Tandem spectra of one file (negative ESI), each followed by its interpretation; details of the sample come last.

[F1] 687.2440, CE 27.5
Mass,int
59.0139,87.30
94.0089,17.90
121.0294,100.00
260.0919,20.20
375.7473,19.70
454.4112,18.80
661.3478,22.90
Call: Tentative composition C38H39O12-.
Assigned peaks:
  121.0294 = C7H5O2-
  59.0139 = C2H3O2-

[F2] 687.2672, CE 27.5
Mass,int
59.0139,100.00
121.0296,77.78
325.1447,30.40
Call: Low-mass fragments fit 59.0139 C2H3O2-. Ranked ion formulas (unconfirmed): C35H43O14- 0.41; C36H39N4O10- 0.29. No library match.

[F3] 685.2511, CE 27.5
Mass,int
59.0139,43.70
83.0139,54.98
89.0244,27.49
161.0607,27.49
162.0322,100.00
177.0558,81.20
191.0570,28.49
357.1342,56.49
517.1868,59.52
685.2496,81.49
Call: Tentative composition C35H41O14-.
Assigned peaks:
  685.2496 = C35H41O14- precursor
  517.1868 = C30H29O8-
  357.1342 = C20H21O6-
  191.0570 = C7H11O6-
  177.0558 = C10H9O3-
  162.0322 = C9H6O3-•
  161.0607 = C10H9O2-
  89.0244 = C3H5O3-
  83.0139 = C4H3O2-
  59.0139 = C2H3O2-

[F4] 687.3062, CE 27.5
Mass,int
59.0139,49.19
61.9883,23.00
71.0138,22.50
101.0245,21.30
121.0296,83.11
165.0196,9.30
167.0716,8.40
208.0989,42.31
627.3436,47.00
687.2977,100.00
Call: Low-mass fragments fit 167.0716 C9H11O3-, 101.0245 C4H5O3-, 71.0138 C3H3O2-, 59.0139 C2H3O2-. No formula scored well. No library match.

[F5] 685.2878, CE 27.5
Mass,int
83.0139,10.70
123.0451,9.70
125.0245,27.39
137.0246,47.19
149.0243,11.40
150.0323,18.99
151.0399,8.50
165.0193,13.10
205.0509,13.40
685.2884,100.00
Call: Low-mass fragments fit 151.0399 C8H7O3-, 125.0245 C6H5O3-, 123.0451 C7H7O2-, 83.0139 C4H3O2-. Ranked ion formulas (unconfirmed): C36H45O13- 0.45; C37H41N4O9- 0.33. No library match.

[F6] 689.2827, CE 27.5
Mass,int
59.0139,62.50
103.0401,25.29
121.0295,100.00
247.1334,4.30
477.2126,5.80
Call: Low-mass fragments fit 103.0401 C4H7O3-, 59.0139 C2H3O2-. Ranked ion formulas (unconfirmed): C36H41N4O10- 0.20. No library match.

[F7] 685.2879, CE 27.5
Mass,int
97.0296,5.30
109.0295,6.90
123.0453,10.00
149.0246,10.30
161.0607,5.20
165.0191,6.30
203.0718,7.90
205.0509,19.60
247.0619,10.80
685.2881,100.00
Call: Low-mass fragments fit 165.0191 C8H5O4-, 123.0453 C7H7O2-, 109.0295 C6H5O2-, 97.0296 C5H5O2-. Ranked ion formulas (unconfirmed): C36H45O13- 0.41; C37H41N4O9- 0.27. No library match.

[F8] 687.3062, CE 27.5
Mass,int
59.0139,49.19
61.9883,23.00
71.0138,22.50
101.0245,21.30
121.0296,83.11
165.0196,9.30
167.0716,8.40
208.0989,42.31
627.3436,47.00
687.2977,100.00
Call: Low-mass fragments fit 167.0716 C9H11O3-, 101.0245 C4H5O3-, 71.0138 C3H3O2-, 59.0139 C2H3O2-. No formula scored well. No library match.

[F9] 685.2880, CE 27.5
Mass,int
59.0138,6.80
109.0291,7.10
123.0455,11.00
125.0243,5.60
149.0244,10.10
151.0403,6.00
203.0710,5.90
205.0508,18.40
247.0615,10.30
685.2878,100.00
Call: Low-mass fragments fit 125.0243 C6H5O3-, 123.0455 C7H7O2-, 109.0291 C6H5O2-, 59.0138 C2H3O2-. Ranked ion formulas (unconfirmed): C37H41N4O9- 0.38; C36H45O13- 0.31. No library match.

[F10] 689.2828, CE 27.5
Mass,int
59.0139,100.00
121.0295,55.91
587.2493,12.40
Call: Low-mass fragments fit 59.0139 C2H3O2-. Ranked ion formulas (unconfirmed): C35H45O14- 0.39; C36H41N4O10- 0.16. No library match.

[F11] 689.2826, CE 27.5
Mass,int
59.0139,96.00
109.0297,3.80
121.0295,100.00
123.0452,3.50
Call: Low-mass fragments fit 59.0139 C2H3O2-. Ranked ion formulas (unconfirmed): C35H45O14- 0.32; C36H41N4O10- 0.13. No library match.

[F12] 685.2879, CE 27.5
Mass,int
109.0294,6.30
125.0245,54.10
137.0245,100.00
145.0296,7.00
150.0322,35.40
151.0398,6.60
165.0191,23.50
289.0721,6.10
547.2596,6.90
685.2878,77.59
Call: Low-mass fragments fit 165.0191 C8H5O4-, 151.0398 C8H7O3-, 125.0245 C6H5O3-, 109.0294 C6H5O2-. Ranked ion formulas (unconfirmed): C37H41N4O9- 0.27. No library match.

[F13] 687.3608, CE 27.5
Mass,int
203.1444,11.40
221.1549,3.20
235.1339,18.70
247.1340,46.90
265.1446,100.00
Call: Ranked ion formulas (unconfirmed): C34H55O14- 0.58; C35H51N4O10- 0.11. If C34H55O14-: fragments: 265.1446 C15H21O4-, 247.1340 C15H19O3-, 235.1339 C14H19O3-, 203.1444 C14H19O-. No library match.

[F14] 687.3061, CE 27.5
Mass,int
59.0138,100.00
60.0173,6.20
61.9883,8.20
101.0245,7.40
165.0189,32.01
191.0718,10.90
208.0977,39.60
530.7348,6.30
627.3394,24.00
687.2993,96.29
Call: Low-mass fragments fit 101.0245 C4H5O3-, 59.0138 C2H3O2-. No formula scored well. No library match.

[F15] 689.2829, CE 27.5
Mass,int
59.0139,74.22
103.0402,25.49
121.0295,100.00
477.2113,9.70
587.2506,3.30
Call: Low-mass fragments fit 103.0402 C4H7O3-, 59.0139 C2H3O2-. Ranked ion formulas (unconfirmed): C36H41N4O10- 0.16. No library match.

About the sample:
Study organism: Taxus wallichiana var. chinensis
Instrument: Q Exactive
Title: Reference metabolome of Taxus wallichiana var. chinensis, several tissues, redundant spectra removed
